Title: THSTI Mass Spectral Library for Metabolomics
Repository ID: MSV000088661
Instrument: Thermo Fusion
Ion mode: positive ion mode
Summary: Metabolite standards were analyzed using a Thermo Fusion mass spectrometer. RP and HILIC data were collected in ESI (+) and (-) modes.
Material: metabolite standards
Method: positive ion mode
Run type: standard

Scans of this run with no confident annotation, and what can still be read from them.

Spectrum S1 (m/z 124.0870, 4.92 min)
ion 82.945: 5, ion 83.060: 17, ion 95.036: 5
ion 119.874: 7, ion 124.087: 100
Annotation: Ion formula C6H10N3+; adduct and structure open.

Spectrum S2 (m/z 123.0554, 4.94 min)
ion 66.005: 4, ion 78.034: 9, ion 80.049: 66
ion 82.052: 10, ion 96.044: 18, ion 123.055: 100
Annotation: Likely Nicotinamide, NC(=O)c1cccnc1 (C6H6N2O, [M+H]+). Likely class: Pyridines and derivatives.
Peak formulas, by exact mass: 123.055 C6H7N2O+ (precursor); 96.044 C5H6NO+ (HCN lost); 80.049 C5H6N+ (HNCO lost); 78.034 C5H4N+ (CH3NO lost)
Structure candidates for C6H6N2O [M+H]+, most likely first: Nicotinamide, NC(=O)c1cccnc1 88%; none of these 12%

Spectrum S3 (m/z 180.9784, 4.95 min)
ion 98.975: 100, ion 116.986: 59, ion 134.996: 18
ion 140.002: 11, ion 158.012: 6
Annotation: Reads as inorganic or metal-containing ion.

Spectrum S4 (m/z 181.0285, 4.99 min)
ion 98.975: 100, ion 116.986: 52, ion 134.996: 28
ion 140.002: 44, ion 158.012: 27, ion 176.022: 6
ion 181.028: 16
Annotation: Probably not a sample metabolite as such: calcium adduct ion, CaC6H9N2O2+.

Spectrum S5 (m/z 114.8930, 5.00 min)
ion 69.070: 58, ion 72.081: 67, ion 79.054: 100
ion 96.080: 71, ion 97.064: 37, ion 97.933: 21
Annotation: No annotation.

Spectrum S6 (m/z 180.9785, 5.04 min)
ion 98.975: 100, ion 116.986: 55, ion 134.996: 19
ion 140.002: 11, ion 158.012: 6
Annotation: Reads as inorganic or metal-containing ion.

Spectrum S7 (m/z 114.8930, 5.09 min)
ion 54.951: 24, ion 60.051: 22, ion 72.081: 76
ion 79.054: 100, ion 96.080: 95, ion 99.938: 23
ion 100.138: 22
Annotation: Unassigned.

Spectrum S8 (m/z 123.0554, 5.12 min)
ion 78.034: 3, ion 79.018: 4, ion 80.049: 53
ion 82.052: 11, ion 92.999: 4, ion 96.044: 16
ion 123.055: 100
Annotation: Likely Nicotinamide, NC(=O)c1cccnc1 (C6H6N2O, [M+H]+).
Peak formulas, by exact mass: 123.055 C6H7N2O+ (precursor); 96.044 C5H6NO+ (HCN lost); 80.049 C5H6N+ (HNCO lost); 79.018 C5H3O+ (CH4N2 lost); 78.034 C5H4N+ (CH3NO lost)
Structure candidates for C6H6N2O [M+H]+, most likely first: Nicotinamide, NC(=O)c1cccnc1 87%; none of these 13%
